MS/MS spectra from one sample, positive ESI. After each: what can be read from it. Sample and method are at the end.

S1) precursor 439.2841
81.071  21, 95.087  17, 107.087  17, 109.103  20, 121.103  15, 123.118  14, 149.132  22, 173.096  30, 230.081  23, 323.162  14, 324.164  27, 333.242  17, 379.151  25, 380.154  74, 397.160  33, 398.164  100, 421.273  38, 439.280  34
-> The ion is C28H39O4+. This scan alone may not settle the call. Retention time: 5.6 min.

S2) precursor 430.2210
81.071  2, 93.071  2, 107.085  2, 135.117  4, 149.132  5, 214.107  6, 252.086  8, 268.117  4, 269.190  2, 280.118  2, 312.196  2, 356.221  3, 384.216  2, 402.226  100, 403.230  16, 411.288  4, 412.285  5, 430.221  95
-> Fragment formulas: 402.226 C23H32NO5+, 252.086 C12H14NO5+, 214.107 C10H16NO4+. Ion formula probably C24H32NO6+. Confidence 0.84. Retention time: 5.6 min.

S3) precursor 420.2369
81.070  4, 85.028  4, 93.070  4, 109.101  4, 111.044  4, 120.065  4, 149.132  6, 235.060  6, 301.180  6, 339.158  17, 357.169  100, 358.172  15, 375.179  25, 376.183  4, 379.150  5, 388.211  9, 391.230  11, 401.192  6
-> Peaks explained: 375.179 C21H27O6+, 357.169 C21H25O5+, 339.158 C21H23O4+. Ion C23H34NO6+, likely [M+NH4]+ of C23H30O6; structure open. Confidence 0.85. Retention time: 5.6 min.

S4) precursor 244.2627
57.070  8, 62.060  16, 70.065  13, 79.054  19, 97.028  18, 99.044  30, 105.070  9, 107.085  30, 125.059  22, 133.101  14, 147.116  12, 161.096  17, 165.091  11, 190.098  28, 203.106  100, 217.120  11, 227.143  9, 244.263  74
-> Main product ions: 70.065 C4H8N+, 62.060 C2H8NO+, 57.070 C4H9+. Ion C15H34NO+, likely [M+H]+ of C15H33NO; structure open. Some main peaks are unassigned, so the spectrum may be mixed. Retention time: 5.5 min.

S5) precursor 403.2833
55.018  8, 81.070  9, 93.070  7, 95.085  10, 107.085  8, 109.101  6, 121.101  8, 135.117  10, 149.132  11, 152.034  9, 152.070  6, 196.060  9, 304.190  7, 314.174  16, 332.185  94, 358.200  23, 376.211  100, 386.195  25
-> Fragments: 149.132 C11H17+, 135.117 C10H15+, 107.085 C8H11+, 95.085 C7H11+, 81.070 C6H9+, 55.018 C3H3O+. Ion formula probably C25H39O4+. Some main peaks are unassigned, so the spectrum may be mixed. Retention time: 5.6 min.

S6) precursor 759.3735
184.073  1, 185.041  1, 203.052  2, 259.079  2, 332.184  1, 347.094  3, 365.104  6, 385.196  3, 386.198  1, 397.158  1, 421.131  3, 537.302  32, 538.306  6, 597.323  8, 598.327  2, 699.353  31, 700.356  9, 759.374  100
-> Precursor loses C2H4O2 to 699.353, C6H10O5 to 597.323. Retention time: 5.5 min.

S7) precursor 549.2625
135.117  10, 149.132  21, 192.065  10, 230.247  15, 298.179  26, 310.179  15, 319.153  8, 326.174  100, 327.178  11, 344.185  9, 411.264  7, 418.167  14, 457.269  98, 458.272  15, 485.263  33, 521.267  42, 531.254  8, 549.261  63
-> Candidate ion formulas, none certain: C28H41N2O7S+, score 0.57. If right, neutral C28H40N2O7S, [M+H]+. Under C28H41N2O7S+: assigned ions: 457.269 C26H37N2O5+, 326.174 C20H24NO3+. Precursor loses CO to 521.267. Retention time: 5.6 min.

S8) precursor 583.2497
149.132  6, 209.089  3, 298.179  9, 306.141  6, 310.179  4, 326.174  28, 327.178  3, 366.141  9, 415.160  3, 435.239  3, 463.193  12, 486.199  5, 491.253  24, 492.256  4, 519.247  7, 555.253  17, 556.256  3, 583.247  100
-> Small ions: 149.132 C11H17+. Retention time: 5.6 min.

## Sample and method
Organism or sample type: Alternaria
MS platform: Q Exactive
Time: 3 weeks
Method: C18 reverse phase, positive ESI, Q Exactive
Extract: ethyl acetate
Material: fungal culture extract
Project: Chemical and Genetic Fungal Diversity
